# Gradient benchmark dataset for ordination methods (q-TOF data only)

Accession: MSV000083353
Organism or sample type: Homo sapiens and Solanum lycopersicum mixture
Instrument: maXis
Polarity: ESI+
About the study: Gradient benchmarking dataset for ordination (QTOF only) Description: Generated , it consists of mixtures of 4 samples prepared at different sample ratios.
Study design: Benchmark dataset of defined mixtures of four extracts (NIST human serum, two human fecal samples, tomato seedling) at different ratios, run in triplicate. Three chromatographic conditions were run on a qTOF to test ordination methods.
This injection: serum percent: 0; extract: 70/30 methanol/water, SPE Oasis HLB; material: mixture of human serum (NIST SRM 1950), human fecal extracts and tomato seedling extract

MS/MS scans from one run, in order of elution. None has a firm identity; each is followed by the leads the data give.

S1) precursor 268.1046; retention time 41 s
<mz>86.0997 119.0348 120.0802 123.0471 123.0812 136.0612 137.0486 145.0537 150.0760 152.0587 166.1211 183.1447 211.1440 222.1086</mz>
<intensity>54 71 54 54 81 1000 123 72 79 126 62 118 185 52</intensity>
<ann>"" "" "C8H10N+" "" "" "C5H6N5+" "" "" "" "C7H8N2O2+•" "" "" "" ""</ann>
Result: Tentatively Adenosine, Nc1ncnc2c1ncn2C1OC(CO)C(O)C1O or a related isomer (C10H13N5O4, [M+H]+). Class: Purine nucleosides. (p = 0.56).
Ranked candidates for C10H13N5O4 [M+H]+: Adenosine, Nc1ncnc2c1ncn2C1OC(CO)C(O)C1O, p=0.36; other, p=0.64

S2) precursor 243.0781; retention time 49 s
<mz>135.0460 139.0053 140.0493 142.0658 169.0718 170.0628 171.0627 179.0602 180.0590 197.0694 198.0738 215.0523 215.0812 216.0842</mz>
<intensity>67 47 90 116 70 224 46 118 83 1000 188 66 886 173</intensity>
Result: Likely calcium adduct ion: CaC10H16N2ONa+. (p = 0.69)

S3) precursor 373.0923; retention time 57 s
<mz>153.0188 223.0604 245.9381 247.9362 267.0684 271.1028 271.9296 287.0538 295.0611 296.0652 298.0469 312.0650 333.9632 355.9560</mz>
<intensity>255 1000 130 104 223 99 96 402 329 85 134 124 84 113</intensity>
<ann>"C7H5O4+" "C11H11O5+" "" "" "" "" "" "C15H11O6+ (C4H6O2 lost)" "C17H11O5+ (C2H6O3 lost)" "" "C16H10O6+•" "" "" ""</ann>
Result: Ion formula probably C19H17O8+. (p = 0.79)

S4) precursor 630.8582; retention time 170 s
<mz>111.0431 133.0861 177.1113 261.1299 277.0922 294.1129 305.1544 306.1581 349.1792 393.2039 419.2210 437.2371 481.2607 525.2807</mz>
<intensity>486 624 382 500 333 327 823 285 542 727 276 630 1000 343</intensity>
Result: Small ions: 133.0861 C6H13O3+.

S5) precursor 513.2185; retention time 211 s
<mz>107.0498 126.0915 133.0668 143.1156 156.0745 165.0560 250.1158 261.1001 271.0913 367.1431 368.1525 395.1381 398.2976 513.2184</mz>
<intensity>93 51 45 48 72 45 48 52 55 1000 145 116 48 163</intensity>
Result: Small ions: 126.0915 C7H12NO+, 107.0498 C7H7O+.

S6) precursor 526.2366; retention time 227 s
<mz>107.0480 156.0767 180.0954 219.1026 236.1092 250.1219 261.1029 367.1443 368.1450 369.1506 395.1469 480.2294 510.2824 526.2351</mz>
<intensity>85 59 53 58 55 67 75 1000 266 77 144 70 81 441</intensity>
<ann>"" "C6H10N3O2+" "" "" "C13H15FNO2+" "C17H16NO+" "" "C21H20FN2O3+" "" "" "" "C27H31FN3O4+ (CH2O2 lost)" "" "precursor"</ann>
Result: Ion formula probably C28H33FN3O6+. A better scan would help confirm this. (p = 0.74)

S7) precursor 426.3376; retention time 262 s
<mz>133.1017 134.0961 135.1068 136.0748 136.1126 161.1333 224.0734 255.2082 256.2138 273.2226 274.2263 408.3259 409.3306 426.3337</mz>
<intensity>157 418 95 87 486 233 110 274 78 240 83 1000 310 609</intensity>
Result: Losses from the precursor: H2O to 408.3259. Tentative formulas, best first: C28H44NO2+ 0.96. Top candidate: [M+H]+ of C28H43NO2. If C28H44NO2+: fragments: 408.3259 C28H42NO+, 273.2226 C19H29O+, 161.1333 C12H17+, 136.1126 C9H14N+, 136.0748 C8H10NO+, 134.0961 C9H12N+, 133.1017 C10H13+.

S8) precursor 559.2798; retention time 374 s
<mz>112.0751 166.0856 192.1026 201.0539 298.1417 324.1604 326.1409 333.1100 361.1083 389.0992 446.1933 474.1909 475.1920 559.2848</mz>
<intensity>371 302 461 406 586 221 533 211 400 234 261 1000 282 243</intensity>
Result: No confident match or formula.

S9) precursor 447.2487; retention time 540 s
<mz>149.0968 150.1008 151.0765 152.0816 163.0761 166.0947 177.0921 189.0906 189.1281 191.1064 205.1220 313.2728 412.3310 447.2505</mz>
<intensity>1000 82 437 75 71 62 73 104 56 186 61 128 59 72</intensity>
<ann>"C10H13O+" "" "" "" "C10H11O2+" "" "" "C12H13O2+" "C13H17O+" "C12H15O2+" "C13H17O2+" "C19H37O3+" "" "precursor"</ann>
Result: Ion formula probably C20H41NaO7P+. The call may need more than this one scan. (p = 0.59).
Ranked candidates for C20H41O7P [M+Na]+: CCCCCCCCCCCCCCCC(=O)OCC(O)COP(=O)(O)OC, p=0.33; other, p=0.67

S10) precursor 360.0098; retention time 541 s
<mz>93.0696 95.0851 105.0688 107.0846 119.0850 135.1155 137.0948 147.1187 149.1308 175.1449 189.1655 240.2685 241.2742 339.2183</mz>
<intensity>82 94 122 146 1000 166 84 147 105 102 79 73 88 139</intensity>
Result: Small ions: 119.0850 C9H11+, 95.0851 C7H11+, 93.0696 C7H9+.

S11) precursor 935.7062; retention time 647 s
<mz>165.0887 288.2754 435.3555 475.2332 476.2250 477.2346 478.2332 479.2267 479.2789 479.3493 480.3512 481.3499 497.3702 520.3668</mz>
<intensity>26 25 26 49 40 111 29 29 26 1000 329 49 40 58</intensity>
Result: Ion formula probably C60H96NaO6+. (p = 0.81)

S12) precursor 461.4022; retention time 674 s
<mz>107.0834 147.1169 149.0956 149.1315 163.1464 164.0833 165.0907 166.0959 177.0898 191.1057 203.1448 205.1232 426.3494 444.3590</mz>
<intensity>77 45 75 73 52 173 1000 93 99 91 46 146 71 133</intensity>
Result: Tentative formulas, best first: C27H57O3S+ 0.13.

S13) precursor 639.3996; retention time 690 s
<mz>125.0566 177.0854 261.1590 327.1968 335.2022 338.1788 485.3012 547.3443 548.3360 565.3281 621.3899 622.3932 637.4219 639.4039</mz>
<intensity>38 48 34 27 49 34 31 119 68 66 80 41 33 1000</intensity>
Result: Losses from the precursor: H2O to 621.3899, C3H9NO2 to 548.3360.

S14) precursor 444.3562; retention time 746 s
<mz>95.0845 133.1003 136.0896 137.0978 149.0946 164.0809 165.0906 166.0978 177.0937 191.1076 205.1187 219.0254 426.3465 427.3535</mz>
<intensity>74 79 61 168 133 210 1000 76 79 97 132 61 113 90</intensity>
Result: Losses from the precursor: H2O to 426.3465. Small ions: 133.1003 C10H13+. Tentative formulas, best first: C27H46N3O2+ 0.18.

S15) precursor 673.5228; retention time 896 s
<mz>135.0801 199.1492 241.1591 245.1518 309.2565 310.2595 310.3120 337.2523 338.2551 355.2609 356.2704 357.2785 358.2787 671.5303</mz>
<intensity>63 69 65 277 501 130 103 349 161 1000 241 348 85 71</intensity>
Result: No confident match or formula.
